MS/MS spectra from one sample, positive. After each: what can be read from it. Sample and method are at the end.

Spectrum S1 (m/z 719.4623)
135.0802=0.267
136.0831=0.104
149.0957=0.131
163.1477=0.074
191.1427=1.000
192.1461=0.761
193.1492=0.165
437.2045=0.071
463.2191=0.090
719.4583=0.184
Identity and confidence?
Small ions: 163.1477 C12H19+, 135.0802 C9H11O+. Retention time: 28.9 min.

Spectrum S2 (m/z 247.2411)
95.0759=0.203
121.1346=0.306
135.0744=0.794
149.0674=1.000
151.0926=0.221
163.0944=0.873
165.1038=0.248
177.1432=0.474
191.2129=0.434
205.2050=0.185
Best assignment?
Ion formula C18H31+; adduct and structure open. This scan alone may not settle the call. Some main peaks are unassigned, so the spectrum may be mixed. Retention time: 27.0 min.

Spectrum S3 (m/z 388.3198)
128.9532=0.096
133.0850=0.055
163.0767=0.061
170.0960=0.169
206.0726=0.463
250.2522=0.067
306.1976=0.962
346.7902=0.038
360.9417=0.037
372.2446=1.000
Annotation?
Tentative composition C25H42NO2+. This scan alone may not settle the call. Some main peaks are unassigned, so the spectrum may be mixed. Retention time: 29.9 min.

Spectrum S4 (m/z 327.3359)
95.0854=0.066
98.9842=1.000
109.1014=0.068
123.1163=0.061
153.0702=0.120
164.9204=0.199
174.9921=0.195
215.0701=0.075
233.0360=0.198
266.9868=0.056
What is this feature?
Small ions: 123.1163 C9H15+, 109.1014 C8H13+, 95.0854 C7H11+. Retention time: 30.4 min.

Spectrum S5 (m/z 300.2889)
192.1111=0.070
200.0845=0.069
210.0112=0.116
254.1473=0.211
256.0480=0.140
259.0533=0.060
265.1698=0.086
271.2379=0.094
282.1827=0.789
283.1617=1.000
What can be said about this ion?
Ion formula C18H38NO2+; adduct and structure open. Some main peaks are unassigned, so the spectrum may be mixed. Retention time: 27.5 min.

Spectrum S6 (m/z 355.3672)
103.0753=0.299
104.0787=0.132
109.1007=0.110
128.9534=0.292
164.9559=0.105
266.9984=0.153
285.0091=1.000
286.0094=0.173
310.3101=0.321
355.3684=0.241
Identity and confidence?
Reads as siloxane background ion. Retention time: 30.4 min.

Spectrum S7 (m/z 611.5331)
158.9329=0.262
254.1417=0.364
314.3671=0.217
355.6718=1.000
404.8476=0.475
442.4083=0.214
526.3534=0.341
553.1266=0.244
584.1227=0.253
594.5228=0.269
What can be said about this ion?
Reads as siloxane background ion. This scan alone may not settle the call. Retention time: 28.4 min.

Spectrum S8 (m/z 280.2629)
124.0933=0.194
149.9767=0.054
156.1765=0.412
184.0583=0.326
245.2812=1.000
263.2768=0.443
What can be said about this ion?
Ion formula C18H34NO+; adduct and structure open. This scan alone may not settle the call. Some main peaks are unassigned, so the spectrum may be mixed. Retention time: 28.3 min.

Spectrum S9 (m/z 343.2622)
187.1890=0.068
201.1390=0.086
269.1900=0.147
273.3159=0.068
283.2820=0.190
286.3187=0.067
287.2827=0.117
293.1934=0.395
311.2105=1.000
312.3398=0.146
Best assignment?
Ion formula C23H35O2+; adduct and structure open. This scan alone may not settle the call. Some main peaks are unassigned, so the spectrum may be mixed. Retention time: 29.7 min.

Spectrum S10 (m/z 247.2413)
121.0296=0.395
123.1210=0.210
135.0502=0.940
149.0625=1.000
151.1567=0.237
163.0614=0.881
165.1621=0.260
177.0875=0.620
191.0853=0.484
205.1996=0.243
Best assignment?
Ion formula C18H31+; adduct and structure open. This scan alone may not settle the call. Some main peaks are unassigned, so the spectrum may be mixed. Retention time: 28.0 min.

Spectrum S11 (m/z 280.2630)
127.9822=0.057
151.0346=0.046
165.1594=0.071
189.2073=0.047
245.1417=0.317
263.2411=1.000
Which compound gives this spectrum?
Tentative composition C18H34NO+. Some main peaks are unassigned, so the spectrum may be mixed. Retention time: 27.2 min.

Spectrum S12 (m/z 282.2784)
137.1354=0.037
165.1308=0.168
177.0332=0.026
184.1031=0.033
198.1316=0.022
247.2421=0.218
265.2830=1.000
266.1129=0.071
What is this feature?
Tentative composition C18H36NO+. Some main peaks are unassigned, so the spectrum may be mixed. Retention time: 28.3 min.

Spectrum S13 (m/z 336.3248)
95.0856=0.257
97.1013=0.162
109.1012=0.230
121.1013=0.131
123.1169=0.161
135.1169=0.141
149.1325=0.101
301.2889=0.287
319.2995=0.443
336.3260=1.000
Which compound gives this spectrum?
A weak lead: FA 22:2 amide, C22H41NO, [M+H]+. Retention time: 30.9 min.
Peaks:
336.3260 C22H42NO+ precursor
319.2995 C22H39O+
301.2889 C22H37+
149.1325 C11H17+
135.1169 C10H15+
123.1169 C9H15+
121.1013 C9H13+
109.1012 C8H13+
97.1013 C7H13+
95.0856 C7H11+

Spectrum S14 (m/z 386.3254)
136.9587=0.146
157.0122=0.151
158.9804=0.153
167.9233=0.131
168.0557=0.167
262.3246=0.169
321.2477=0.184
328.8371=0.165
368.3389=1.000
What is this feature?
Tentative composition C22H44NO4+. This scan alone may not settle the call. Retention time: 30.8 min.

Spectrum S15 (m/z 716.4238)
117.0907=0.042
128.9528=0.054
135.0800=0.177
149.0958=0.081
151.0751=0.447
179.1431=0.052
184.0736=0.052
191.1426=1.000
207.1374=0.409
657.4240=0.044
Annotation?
Tentative composition C42H58N3O7+. Retention time: 27.6 min.
Peaks:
657.4240 C41H57N2O5+
207.1374 C13H19O2+
191.1426 C13H19O+
179.1431 C12H19O+
151.0751 C9H11O2+
149.0958 C10H13O+
135.0800 C9H11O+
117.0907 C6H13O2+
Ranked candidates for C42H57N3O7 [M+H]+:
0.16 Cc1cc(C(C)(C)C)c(O)c(C)c1Cn1c(=O)n(Cc2c(C)cc(C(C)(C)C)c(O)c2C)c(=O)n(Cc2c(C)c(O)c(C(C)(C)C)c(O)c2C)c1=O (in silico)
0.84 none of these

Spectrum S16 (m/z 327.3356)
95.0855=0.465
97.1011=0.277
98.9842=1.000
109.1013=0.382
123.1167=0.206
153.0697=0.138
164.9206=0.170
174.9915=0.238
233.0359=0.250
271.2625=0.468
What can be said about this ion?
Small ions: 123.1167 C9H15+, 109.1013 C8H13+, 97.1011 C7H13+, 95.0855 C7H11+. Retention time: 27.0 min.

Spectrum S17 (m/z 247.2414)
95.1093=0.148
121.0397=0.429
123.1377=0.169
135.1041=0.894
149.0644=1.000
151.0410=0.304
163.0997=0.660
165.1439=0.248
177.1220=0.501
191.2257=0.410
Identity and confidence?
Ion formula C18H31+; adduct and structure open. This scan alone may not settle the call. Some main peaks are unassigned, so the spectrum may be mixed. Retention time: 30.3 min.

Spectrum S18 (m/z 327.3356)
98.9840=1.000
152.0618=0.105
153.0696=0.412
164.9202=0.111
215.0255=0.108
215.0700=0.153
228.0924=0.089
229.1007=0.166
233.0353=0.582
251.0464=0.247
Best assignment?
No confident match or formula. Retention time: 29.4 min.

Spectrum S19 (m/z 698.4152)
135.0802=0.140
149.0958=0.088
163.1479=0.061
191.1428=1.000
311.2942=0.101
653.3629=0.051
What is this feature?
Small ions: 163.1479 C12H19+, 149.0958 C10H13O+, 135.0802 C9H11O+. Retention time: 27.7 min.

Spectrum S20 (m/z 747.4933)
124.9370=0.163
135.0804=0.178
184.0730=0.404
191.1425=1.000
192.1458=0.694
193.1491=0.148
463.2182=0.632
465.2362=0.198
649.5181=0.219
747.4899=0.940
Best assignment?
Losses from the precursor: H3PO4 to 649.5181. Small ions: 135.0804 C9H11O+. Retention time: 29.1 min.

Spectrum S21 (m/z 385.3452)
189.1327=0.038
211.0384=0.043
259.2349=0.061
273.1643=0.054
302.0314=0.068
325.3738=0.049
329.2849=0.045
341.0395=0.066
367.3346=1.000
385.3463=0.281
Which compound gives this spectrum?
C27H45O+; most likely C27H44O as [M+H]+. No structure assigned. Class: Steroids and steroid derivatives. Retention time: 31.0 min.
Peaks:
385.3463 C27H45O+ precursor
367.3346 C27H43+
329.2849 C23H37O+
Ranked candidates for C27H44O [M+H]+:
0.17 Vitamin D3, C=C1CCC(O)CC1=CC=C1CCCC2(C)C1CCC2C(C)CCCC(C)C
0.83 none of these

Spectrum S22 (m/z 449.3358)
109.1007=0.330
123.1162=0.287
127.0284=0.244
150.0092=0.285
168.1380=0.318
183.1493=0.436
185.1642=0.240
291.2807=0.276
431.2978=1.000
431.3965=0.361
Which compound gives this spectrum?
Tentative composition C26H45N2O4+. This scan alone may not settle the call. Retention time: 30.9 min.

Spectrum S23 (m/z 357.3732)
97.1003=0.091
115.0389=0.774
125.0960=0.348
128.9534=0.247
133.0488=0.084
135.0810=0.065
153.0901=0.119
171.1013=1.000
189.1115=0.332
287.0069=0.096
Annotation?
Small ions: 135.0810 C9H11O+, 125.0960 C8H13O+, 115.0389 C5H7O3+. Retention time: 29.4 min.

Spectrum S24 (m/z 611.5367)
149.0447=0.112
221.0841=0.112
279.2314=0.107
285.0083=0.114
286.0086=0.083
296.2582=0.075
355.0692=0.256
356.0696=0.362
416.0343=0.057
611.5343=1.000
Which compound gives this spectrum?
Unknown. Retention time: 27.3 min.

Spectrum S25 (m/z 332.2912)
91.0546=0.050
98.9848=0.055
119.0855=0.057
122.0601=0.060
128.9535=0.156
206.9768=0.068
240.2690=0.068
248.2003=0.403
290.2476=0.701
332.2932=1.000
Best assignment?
Tentative composition C22H38NO+. Retention time: 30.5 min.
Peaks:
332.2932 C22H38NO+ precursor
290.2476 C19H32NO+
248.2003 C16H26NO+
240.2690 C16H34N+
122.0601 C7H8NO+
119.0855 C9H11+
91.0546 C7H7+

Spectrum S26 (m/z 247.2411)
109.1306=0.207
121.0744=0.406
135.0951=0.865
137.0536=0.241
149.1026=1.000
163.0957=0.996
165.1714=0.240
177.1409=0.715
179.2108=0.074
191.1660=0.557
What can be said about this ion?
Ion formula C18H31+; adduct and structure open. This scan alone may not settle the call. Some main peaks are unassigned, so the spectrum may be mixed. Retention time: 29.3 min.

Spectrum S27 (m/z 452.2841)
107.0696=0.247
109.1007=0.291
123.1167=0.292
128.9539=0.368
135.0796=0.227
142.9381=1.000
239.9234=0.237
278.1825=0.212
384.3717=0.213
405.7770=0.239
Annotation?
Small ions: 123.1167 C9H15+, 109.1007 C8H13+, 107.0696 C4H11O3+. Retention time: 29.5 min.

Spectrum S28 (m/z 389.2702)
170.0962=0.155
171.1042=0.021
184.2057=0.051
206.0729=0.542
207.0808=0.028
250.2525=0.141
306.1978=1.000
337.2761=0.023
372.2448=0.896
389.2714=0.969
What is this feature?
Losses from the precursor: NH3 to 372.2448. Small ions: 170.0962 C12H12N+. Ranked ion formulas (unconfirmed): C24H38ClN2+ (100% of fragment height). Retention time: 27.1 min.

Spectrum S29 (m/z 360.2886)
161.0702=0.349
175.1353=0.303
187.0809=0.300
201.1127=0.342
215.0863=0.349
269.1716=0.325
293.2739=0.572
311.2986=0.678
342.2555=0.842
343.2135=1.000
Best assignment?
Ion formula C23H38NO2+; adduct and structure open. This scan alone may not settle the call. Some main peaks are unassigned, so the spectrum may be mixed. Retention time: 29.7 min.

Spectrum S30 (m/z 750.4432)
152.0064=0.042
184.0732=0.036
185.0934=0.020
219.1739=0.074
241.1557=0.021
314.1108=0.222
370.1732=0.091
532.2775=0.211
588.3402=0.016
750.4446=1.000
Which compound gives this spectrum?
C44H61N3NaO6+; most likely C44H61N3O6 as [M+Na]+. No structure assigned. Retention time: 30.7 min.
Peaks:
750.4446 C44H61N3NaO6+ precursor
532.2775 C29H39N3NaO5+
370.1732 C18H25N3NaO4+
314.1108 C14H17N3NaO4+
241.1557 C15H22NaO+
219.1739 C15H23O+
185.0934 C11H14NaO+
184.0732 C10H11NNaO+
152.0064 C3H3N3NaO3+
Ranked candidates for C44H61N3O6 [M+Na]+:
0.24 CC(C)(C)c1cc(Cn2c(=O)n(Cc3cc(C(C)(C)C)c(O)c(C(C)(C)C)c3)c(=O)n(Cc3cc(C(C)(C)C)c(O)c(C(C)(C)C)c3)c2=O)ccc1O
0.03 CCCCc1cc(O)ccc1Cn1c(=O)n(Cc2cc(CCCC)c(O)c(CCCC)c2)c(=O)n(Cc2cc(CCCC)c(O)c(CCCC)c2)c1=O
0.73 none of these

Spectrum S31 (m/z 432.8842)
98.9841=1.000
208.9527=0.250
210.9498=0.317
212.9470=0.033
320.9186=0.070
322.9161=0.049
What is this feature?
Reads as inorganic or metal-containing ion. Retention time: 30.3 min.

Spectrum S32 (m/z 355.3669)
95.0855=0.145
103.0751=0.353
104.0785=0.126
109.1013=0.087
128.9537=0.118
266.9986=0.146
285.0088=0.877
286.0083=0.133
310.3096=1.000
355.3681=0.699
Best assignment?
Reads as siloxane background ion. Retention time: 29.1 min.

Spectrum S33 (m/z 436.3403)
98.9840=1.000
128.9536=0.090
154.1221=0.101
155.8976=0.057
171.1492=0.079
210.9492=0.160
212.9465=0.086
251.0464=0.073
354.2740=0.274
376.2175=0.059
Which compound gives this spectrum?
Tentative composition C26H46NO4+. This scan alone may not settle the call. Some main peaks are unassigned, so the spectrum may be mixed. Retention time: 29.5 min.

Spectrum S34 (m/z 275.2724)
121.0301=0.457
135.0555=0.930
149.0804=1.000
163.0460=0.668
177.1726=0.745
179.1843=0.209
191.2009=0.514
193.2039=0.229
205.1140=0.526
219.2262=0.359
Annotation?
Ion formula C20H35+; adduct and structure open. This scan alone may not settle the call. Some main peaks are unassigned, so the spectrum may be mixed. Retention time: 29.3 min.

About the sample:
Sample origin: Mus musculus
Instrument: LTQ Orbitrap Velos
Treatment: wild-type West Nile virus
Method: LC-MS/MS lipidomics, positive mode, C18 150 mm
Strain: C57BL/6J
Material: brain cortex
Time: 6 days
Extract: MPLEx chloroform/methanol, lipid phase
Dataset: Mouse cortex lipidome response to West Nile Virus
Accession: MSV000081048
